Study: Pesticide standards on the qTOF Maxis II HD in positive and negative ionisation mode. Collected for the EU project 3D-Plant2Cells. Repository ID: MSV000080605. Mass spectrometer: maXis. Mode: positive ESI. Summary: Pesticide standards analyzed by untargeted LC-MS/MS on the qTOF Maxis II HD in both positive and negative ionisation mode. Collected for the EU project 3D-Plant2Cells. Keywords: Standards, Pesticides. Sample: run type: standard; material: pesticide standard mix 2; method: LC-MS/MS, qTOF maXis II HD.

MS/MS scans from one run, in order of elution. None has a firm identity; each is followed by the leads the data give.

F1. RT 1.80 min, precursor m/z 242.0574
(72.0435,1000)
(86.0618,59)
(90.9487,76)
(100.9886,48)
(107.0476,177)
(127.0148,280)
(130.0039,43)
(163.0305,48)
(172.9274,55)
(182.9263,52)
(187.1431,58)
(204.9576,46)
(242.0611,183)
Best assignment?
Composition C7H13N3NaO3S+; not identified further. This scan alone may not settle the call.

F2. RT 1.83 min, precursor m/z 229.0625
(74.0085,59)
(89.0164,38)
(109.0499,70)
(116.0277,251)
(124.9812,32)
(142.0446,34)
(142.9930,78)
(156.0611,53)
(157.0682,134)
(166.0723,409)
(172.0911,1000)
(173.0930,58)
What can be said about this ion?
Likely Aldicarb sulfoxide, CNC(=O)ON=CC(C)(C)[S+](C)[O-] (C7H14N2O3S, [M+Na]+). Much of the strong signal is not assigned to this ion.

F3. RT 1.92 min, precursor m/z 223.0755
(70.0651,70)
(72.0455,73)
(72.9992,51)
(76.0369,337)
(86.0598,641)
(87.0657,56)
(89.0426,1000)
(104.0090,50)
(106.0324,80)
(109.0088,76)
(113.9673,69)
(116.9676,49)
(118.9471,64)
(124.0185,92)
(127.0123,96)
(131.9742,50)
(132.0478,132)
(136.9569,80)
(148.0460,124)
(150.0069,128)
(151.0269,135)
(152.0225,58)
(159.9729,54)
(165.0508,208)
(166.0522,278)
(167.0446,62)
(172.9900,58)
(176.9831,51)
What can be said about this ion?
Likely Aldoxycarb, CNC(=O)ON=CC(C)(C)S(C)(=O)=O (C7H14N2O4S, [M+H]+). (p = 0.85).
Structure candidates for C7H14N2O4S [M+H]+, most likely first: 0.85 Aldoxycarb, CNC(=O)ON=CC(C)(C)S(C)(=O)=O | 0.15 something else
Peaks: 132.0478 C5H10NOS+ loss of C2H5NO3 | 106.0324 C3H8NOS+ | 89.0426 C4H9S+ | 86.0598 C4H8NO+ | 72.0455 C3H6NO+ | 70.0651 C4H8N+

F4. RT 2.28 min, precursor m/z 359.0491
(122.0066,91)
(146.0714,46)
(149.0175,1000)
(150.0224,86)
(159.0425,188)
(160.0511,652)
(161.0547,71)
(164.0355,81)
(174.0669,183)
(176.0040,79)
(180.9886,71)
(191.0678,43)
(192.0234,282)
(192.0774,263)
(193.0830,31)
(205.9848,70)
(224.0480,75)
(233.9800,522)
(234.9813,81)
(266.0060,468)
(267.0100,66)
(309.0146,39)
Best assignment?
Formula candidates: C12H15N4O5S2+ (score 0.36, explains 82%). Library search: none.

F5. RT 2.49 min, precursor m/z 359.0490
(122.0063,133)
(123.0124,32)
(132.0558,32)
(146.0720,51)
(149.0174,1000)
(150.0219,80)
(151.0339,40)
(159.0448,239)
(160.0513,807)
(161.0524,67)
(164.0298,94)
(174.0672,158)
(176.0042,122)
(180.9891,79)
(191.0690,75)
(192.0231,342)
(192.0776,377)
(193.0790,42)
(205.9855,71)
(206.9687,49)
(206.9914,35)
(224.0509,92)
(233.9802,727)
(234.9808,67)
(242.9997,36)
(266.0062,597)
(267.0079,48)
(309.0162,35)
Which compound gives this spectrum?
Formula candidates: C12H15N4O5S2+ (score 0.70, explains 93%). If right, neutral C12H14N4O5S2, [M+H]+. Assuming C12H15N4O5S2+: fragments: 266.0062 C10H8N3O2S2+, 192.0776 C9H10N3O2+, 192.0231 C8H6N3OS+, 174.0672 C9H8N3O+, 160.0513 C8H6N3O+, 159.0448 C10H7O2+, 149.0174 C7H5N2S+, 146.0720 C8H8N3+, 122.0063 C6H4NS+. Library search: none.

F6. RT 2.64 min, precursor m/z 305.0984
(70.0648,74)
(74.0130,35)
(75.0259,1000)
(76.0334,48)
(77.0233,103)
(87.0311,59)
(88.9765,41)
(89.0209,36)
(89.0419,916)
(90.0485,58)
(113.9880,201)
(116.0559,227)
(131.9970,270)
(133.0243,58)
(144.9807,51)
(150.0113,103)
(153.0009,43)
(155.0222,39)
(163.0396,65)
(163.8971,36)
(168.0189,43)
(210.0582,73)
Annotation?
Low-mass fragments fit 77.0233 C2H5O3+, 70.0648 C4H8N+. No confident formula. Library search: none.

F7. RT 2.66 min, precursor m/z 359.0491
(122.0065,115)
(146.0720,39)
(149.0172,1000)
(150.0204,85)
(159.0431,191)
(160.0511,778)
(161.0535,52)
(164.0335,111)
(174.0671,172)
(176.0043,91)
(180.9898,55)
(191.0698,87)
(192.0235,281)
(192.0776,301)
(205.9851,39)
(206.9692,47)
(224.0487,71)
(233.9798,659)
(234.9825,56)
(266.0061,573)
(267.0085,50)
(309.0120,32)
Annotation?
Formula candidates: C12H15N4O5S2+ (score 0.62, explains 88%). If right, neutral C12H14N4O5S2, [M+H]+. Assuming C12H15N4O5S2+: fragments: 266.0061 C10H8N3O2S2+, 224.0487 C9H10N3O2S+, 192.0776 C9H10N3O2+, 192.0235 C8H6N3OS+, 180.9898 C7H5N2S2+, 174.0671 C9H8N3O+, 160.0511 C8H6N3O+, 149.0172 C7H5N2S+, 122.0065 C6H4NS+. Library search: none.

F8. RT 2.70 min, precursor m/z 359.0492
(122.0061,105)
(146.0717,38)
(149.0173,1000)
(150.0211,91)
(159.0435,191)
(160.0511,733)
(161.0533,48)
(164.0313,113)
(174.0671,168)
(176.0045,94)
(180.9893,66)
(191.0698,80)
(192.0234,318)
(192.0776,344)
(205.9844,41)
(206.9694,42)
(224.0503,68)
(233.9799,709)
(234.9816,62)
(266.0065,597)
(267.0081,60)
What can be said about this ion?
Formula candidates: C12H15N4O5S2+ (score 0.28, explains 95%). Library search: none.

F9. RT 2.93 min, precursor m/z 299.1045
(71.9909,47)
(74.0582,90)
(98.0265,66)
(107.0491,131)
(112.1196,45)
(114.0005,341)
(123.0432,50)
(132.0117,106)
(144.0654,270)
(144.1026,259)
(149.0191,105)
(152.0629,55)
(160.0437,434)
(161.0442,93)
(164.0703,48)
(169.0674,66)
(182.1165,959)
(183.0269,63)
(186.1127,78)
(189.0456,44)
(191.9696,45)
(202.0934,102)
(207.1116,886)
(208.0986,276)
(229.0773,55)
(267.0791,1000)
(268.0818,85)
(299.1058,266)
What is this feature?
Mass differences fit CH4O to 267.0791. Low-mass fragments fit 144.1026 C7H14NO2+, 107.0491 C7H7O+. No confident formula. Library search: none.

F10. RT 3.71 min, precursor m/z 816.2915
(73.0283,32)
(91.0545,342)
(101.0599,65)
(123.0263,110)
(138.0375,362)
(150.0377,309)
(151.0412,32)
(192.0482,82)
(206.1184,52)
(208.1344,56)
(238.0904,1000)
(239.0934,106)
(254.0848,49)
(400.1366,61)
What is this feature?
Low-mass fragments fit 101.0599 C5H9O2+, 91.0545 C7H7+. No confident formula. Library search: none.

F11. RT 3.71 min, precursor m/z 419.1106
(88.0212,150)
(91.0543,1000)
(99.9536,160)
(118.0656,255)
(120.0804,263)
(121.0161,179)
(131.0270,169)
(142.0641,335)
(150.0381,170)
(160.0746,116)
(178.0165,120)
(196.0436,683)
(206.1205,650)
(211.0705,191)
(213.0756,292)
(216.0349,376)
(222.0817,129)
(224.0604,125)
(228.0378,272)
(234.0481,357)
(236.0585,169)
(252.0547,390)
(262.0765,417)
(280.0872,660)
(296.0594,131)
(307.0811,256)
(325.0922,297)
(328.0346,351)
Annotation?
Low-mass fragments fit 118.0656 C8H8N+, 91.0543 C7H7+. No confident formula. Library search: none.

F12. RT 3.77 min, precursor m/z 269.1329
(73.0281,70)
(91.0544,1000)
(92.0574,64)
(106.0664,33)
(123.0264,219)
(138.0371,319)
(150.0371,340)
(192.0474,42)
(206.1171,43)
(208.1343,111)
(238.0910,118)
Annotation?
Mass differences fit CH5N to 238.0910. Low-mass fragments fit 91.0544 C7H7+. No confident formula. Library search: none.

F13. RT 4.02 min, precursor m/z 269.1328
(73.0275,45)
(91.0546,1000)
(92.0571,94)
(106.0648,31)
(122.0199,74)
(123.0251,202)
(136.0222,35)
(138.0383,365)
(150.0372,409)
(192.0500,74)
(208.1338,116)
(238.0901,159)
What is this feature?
Mass differences fit CH5N to 238.0901. Low-mass fragments fit 91.0546 C7H7+. No confident formula. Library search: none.

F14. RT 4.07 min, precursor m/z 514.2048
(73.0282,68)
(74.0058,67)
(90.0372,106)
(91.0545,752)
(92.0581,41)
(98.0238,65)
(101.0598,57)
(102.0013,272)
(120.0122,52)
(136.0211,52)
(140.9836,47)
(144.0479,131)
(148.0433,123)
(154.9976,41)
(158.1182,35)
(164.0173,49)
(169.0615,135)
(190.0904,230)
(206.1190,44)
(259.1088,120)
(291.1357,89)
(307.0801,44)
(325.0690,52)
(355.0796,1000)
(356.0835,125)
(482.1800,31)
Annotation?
Low-mass fragments fit 169.0615 C7H9N2O3+, 101.0598 C5H9O2+, 98.0238 C4H4NO2+, 91.0545 C7H7+, 73.0282 C3H5O2+. No confident formula. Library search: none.

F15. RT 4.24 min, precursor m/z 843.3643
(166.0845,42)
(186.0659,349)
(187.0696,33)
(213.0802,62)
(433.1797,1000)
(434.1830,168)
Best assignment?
[2M+Na]+ of C20H30N2O5S; best candidate, uncertain: benfuracarb, CCOC(=O)CCN(SN(C)C(=O)Oc1cccc2c1OC(C)(C)C2)C(C)C. This ion alone may not settle the call. (p = 0.55).
Peaks: 166.0845 C7H13NNaO2+

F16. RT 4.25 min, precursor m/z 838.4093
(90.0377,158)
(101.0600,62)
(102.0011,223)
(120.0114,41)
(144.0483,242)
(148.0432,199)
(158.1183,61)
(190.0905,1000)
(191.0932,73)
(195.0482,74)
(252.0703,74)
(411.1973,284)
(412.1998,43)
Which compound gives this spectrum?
[2M+NH4]+ of C20H30N2O5S; best candidate, uncertain: benfuracarb, CCOC(=O)CCN(SN(C)C(=O)Oc1cccc2c1OC(C)(C)C2)C(C)C. This ion alone may not settle the call. (p = 0.52).
Peaks: 252.0703 C12H14NO3S+ | 195.0482 C10H11O2S+ | 190.0905 C8H16NO2S+ | 158.1183 C8H16NO2+ | 148.0432 C5H10NO2S+ | 144.0483 C6H10NOS+ | 120.0114 C3H6NO2S+ | 102.0011 C3H4NOS+ | 101.0600 C5H9O2+ | 90.0377 C3H8NS+

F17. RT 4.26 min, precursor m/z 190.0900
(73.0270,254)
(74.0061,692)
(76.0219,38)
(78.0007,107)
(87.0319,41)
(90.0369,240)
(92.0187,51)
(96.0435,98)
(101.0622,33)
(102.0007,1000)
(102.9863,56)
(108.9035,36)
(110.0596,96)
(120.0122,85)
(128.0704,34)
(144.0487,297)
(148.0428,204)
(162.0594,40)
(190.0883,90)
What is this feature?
Likely formula C8H15NO2S ([M+H]+, ion C8H16NO2S+). (p = 0.77).
Peaks: 190.0883 C8H16NO2S+ (precursor) | 148.0428 C5H10NO2S+ loss of C3H6 | 144.0487 C6H10NOS+ loss of C2H6O | 120.0122 C3H6NO2S+ loss of C5H10 | 110.0596 C6H8NO+ loss of C2H8OS | 102.0007 C3H4NOS+ loss of C5H12O | 90.0369 C3H8NS+ | 78.0007 CH4NOS+ | 74.0061 C2H4NS+

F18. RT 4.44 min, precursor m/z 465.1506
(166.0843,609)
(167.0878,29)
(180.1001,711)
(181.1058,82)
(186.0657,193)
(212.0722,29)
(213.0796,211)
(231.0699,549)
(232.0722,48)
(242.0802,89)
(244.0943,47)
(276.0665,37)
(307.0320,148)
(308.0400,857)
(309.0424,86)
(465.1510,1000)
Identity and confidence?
[M+Na]+ of C20H30N2O5S2; best candidate, uncertain: CCOC(=O)CCN(SSN(C)C(=O)Oc1cccc2c1OC(C)(C)C2)C(C)C. (p = 0.65).
Structure candidates for C20H30N2O5S2 [M+Na]+, most likely first: 0.65 CCOC(=O)CCN(SSN(C)C(=O)Oc1cccc2c1OC(C)(C)C2)C(C)C | 0.35 something else
Peaks: 465.1510 C20H30N2NaO5S2+ (precursor) | 308.0400 C12H15NNaO3S2+ | 307.0320 C12H14NNaO3S2+• | 276.0665 C12H15NNaO3S+ | 244.0943 C12H15NNaO3+ | 231.0699 C10H15O4S+ | 213.0796 C7H17O5S+ | 186.0657 C10H11NaO2+• | 180.1001 C8H15NNaO2+ | 166.0843 C7H13NNaO2+

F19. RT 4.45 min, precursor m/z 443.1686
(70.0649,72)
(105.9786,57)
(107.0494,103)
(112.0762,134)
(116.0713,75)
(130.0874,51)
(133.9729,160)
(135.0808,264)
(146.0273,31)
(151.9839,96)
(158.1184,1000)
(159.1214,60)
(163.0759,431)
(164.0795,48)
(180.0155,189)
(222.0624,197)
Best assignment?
[M+H]+ of C20H30N2O5S2; best candidate, uncertain: CCOC(=O)CCN(SSN(C)C(=O)Oc1cccc2c1OC(C)(C)C2)C(C)C. Likely class: Coumarans. This ion alone may not settle the call. (p = 0.60).
Peaks: 222.0624 C8H16NO2S2+ | 180.0155 C5H10NO2S2+ | 163.0759 C10H11O2+ | 158.1184 C8H16NO2+ | 151.9839 C3H6NO2S2+ | 135.0808 C9H11O+ | 133.9729 C3H4NOS2+ | 130.0874 C6H12NO2+ | 116.0713 C5H10NO2+ | 112.0762 C6H10NO+ | 107.0494 C7H7O+ | 105.9786 C2H4NS2+ | 70.0649 C4H8N+
